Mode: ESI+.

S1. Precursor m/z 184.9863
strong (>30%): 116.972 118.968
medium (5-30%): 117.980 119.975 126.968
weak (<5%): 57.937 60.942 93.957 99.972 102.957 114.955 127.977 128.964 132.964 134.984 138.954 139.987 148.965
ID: Likely inorganic or metal-containing ion. (p = 0.80). Retention time: 673 s.

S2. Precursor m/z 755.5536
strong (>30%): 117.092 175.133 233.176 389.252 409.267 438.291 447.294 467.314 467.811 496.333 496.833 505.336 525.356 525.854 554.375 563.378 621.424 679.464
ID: No confident formula. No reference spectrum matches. Retention time: 662 s.

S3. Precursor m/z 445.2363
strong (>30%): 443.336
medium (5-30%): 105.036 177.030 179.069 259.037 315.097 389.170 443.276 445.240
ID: Ion formula probably C20H39NaO7P+. A better scan would help confirm this. Some main peaks are unassigned, so the spectrum may be mixed. Retention time: 665 s.

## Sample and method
Source: Homo sapiens
Acquired on: maXis
Preparation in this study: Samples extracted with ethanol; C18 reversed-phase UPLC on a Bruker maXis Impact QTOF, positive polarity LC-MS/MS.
Material: oral cavity swab
Method: C18 RP-UPLC maXis Impact positive mode
Clinical group: healthy late preterm infant
Keywords: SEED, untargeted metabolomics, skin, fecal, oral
